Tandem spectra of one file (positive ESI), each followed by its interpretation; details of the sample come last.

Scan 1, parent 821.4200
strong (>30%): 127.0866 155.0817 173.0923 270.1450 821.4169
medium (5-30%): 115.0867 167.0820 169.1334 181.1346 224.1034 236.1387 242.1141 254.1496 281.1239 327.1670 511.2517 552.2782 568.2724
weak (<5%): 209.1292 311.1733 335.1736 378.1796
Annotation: Tentative composition C36H57N10O12+. (p = 0.52). Retention 109 s.
Assigned peaks: m/z 821.4169 C36H57N10O12+ precursor; m/z 568.2724 C24H38N7O9+; m/z 378.1796 C18H20N9O+; m/z 311.1733 C15H19N8+; m/z 270.1450 C12H20N3O4+; m/z 254.1496 C12H20N3O3+; m/z 236.1387 C12H18N3O2+; m/z 224.1034 C10H14N3O3+; m/z 209.1292 C11H17N2O2+; m/z 173.0923 C7H13N2O3+; m/z 169.1334 C9H17N2O+; m/z 167.0820 C8H11N2O2+; m/z 155.0817 C7H11N2O2+; m/z 127.0866 C6H11N2O+; m/z 115.0867 C5H11N2O+

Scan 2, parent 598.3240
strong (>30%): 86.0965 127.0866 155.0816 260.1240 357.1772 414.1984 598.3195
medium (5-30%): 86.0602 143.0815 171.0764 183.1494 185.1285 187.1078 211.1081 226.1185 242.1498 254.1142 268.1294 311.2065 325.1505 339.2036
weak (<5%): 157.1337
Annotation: Tentative formulas, best first: C31H44N5O7+ 0.31. Small ions: 171.0764 C7H11N2O3+, 155.0816 C7H11N2O2+, 143.0815 C6H11N2O2+, 127.0866 C6H11N2O+, 86.0965 C5H12N+, 86.0602 C4H8NO+. Possible markers: 86.0965 (leucine or isoleucine immonium). Retention 97 s.

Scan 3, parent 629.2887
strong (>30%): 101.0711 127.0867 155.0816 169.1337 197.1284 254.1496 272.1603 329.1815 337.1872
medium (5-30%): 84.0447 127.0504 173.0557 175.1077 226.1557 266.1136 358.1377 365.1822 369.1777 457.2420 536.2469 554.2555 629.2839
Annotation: Ion C25H41N8O11+, likely [M+H]+ of C25H40N8O11; structure open. (p = 0.82). Retention 43 s.
Ranked candidates for C25H40N8O11 [M+H]+: CC(C)C(NC(=O)C1CCCN1C(=O)CNC(=O)C(CCC(N)=O)NC(=O)C(CC(=O)O)NC(=O)CN)C(=O)NCC(=O)O (in silico): 0.17; something else: 0.83
Assigned peaks: m/z 629.2839 C25H41N8O11+ precursor; m/z 554.2555 C23H36N7O9+; m/z 536.2469 C23H34N7O8+; m/z 369.1777 C16H25N4O6+; m/z 272.1603 C12H22N3O4+; m/z 266.1136 C12H16N3O4+; m/z 254.1496 C12H20N3O3+; m/z 226.1557 C11H20N3O2+; m/z 197.1284 C10H17N2O2+; m/z 175.1077 C7H15N2O3+; m/z 173.0557 C6H9N2O4+; m/z 169.1337 C9H17N2O+; m/z 155.0816 C7H11N2O2+; m/z 127.0867 C6H11N2O+; m/z 127.0504 C5H7N2O2+; m/z 101.0711 C4H9N2O+; m/z 84.0447 C4H6NO+

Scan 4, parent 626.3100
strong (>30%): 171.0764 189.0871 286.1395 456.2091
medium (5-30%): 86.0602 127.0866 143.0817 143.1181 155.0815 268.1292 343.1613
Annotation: Small ions: 171.0764 C7H11N2O3+, 155.0815 C7H11N2O2+, 143.1181 C7H15N2O+, 143.0817 C6H11N2O2+, 127.0866 C6H11N2O+, 86.0602 C4H8NO+. Retention 93 s.

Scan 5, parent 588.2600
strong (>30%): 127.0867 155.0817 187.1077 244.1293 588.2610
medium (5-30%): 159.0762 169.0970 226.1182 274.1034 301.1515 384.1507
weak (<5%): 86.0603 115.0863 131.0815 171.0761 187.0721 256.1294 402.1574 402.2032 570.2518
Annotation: Small ions: 169.0970 C8H13N2O2+, 159.0762 C6H11N2O3+, 155.0817 C7H11N2O2+, 127.0867 C6H11N2O+. Retention 31 s.

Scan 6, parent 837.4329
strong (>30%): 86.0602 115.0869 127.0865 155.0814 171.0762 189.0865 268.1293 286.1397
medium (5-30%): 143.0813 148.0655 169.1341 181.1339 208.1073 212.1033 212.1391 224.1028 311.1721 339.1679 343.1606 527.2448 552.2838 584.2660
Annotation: Small ions: 171.0762 C7H11N2O3+, 169.1341 C9H17N2O+, 155.0814 C7H11N2O2+, 143.0813 C6H11N2O2+, 127.0865 C6H11N2O+, 115.0869 C5H11N2O+, 86.0602 C4H8NO+. Retention 98 s.

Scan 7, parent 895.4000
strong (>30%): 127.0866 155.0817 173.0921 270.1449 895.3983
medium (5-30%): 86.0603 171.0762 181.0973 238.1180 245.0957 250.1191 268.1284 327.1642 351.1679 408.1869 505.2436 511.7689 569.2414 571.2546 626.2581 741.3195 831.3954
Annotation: Tentatively CSCCC(NC(=O)C1CCCN1C(=O)CNC(=O)C1CC(O)CN1C(=O)C1CCCN1C(=O)CNC(=O)C1CC(O)CN1C(=O)C1CCCN1C(=O)CN)C(=O)NCC(=O)O or a related isomer (C38H58N10O13S, [M+H]+). (p = 0.51). Retention 89 s.
Assigned peaks: m/z 895.3983 C38H59N10O13S+ precursor; m/z 238.1180 C11H16N3O3+; m/z 173.0921 C7H13N2O3+; m/z 171.0762 C7H11N2O3+; m/z 155.0817 C7H11N2O2+; m/z 127.0866 C6H11N2O+; m/z 86.0603 C4H8NO+

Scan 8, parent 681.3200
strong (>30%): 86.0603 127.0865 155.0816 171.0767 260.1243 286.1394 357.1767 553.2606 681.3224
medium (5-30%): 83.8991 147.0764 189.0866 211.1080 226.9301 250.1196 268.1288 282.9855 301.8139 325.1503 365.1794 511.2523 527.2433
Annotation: Ion C29H45N8O11+, likely [M+H]+ of C29H44N8O11; structure open. (p = 0.79). Retention 38 s.
Assigned peaks: m/z 681.3224 C29H45N8O11+ precursor; m/z 553.2606 C24H37N6O9+; m/z 527.2433 C17H35N8O11+; m/z 286.1394 C12H20N3O5+; m/z 268.1288 C12H18N3O4+; m/z 260.1243 C10H18N3O5+; m/z 250.1196 C12H16N3O3+; m/z 211.1080 C10H15N2O3+; m/z 189.0866 C7H13N2O4+; m/z 171.0767 C7H11N2O3+; m/z 155.0816 C7H11N2O2+; m/z 147.0764 C5H11N2O3+; m/z 127.0865 C6H11N2O+; m/z 86.0603 C4H8NO+

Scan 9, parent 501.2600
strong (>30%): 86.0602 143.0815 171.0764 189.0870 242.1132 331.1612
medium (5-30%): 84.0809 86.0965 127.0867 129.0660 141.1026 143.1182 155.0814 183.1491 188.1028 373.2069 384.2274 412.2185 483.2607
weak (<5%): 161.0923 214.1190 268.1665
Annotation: Small ions: 171.0764 C7H11N2O3+, 155.0814 C7H11N2O2+, 143.1182 C7H15N2O+, 143.0815 C6H11N2O2+, 141.1026 C7H13N2O+, 129.0660 C5H9N2O2+, 127.0867 C6H11N2O+, 86.0965 C5H12N+, 86.0602 C4H8NO+, 84.0809 C5H10N+. Possible markers: 86.0965 (leucine or isoleucine immonium). Retention 85 s.

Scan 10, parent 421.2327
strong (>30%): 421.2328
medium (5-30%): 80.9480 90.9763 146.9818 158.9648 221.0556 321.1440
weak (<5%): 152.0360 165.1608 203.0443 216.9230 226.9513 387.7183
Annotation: Likely Tri(butoxyethyl)phosphate, CCCCOCCOP(=O)(OCCOCCCC)OCCOCCCC (C18H39O7P, [M+Na]+). Class: Organic phosphoric acids and derivatives. (p = 0.88). Retention 316 s.
Ranked candidates for C18H39O7P [M+Na]+: Tri(butoxyethyl)phosphate, CCCCOCCOP(=O)(OCCOCCCC)OCCOCCCC: 0.88; something else: 0.12
Assigned peaks: m/z 421.2328 C18H39NaO7P+ precursor; m/z 321.1440 C12H27NaO6P+; m/z 221.0556 C6H15NaO5P+; m/z 203.0443 C6H13NaO4P+; m/z 146.9818 C2H5NaO4P+

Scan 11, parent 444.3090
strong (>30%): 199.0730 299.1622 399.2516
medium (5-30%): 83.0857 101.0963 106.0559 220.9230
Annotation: Ion C20H47NO7P+, likely [M+NH4]+ of C20H43O7P; structure open. (p = 0.85). Retention 316 s.
Assigned peaks: m/z 399.2516 C18H40O7P+; m/z 299.1622 C12H28O6P+; m/z 199.0730 C6H16O5P+; m/z 101.0963 C6H13O+; m/z 83.0857 C6H11+

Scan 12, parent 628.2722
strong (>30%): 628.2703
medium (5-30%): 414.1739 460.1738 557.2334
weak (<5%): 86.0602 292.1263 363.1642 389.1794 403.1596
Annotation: Tentative composition C27H39N7NaO9+. (p = 0.61). Retention 104 s.
Ranked candidates for C27H39N7O9 [M+Na]+: CC(NC(=O)C1CCCN1C(=O)CNC(=O)C1CCCN1C(=O)C1CCCN1C(=O)CNC(=O)C1CCC(=O)N1)C(=O)O (in silico): 0.16; something else: 0.84
Assigned peaks: m/z 628.2703 C27H39N7NaO9+ precursor; m/z 86.0602 C4H8NO+

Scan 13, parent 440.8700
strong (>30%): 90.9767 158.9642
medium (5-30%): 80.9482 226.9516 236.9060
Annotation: Likely inorganic or metal-containing ion. (p = 0.80). Retention 465 s.

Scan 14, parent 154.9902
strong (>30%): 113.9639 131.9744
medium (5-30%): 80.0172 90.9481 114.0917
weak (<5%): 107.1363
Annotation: Likely inorganic or metal-containing ion. (p = 0.80). Retention 316 s.

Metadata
Sample origin: Bacillus amyloliquefaciens
Acquired on: Q Exactive
Time: 24 h
Treatment: monoculture
Medium: King's B agar
Strain: FZB42
Project: PCL1606-amyloliquefaciens defin
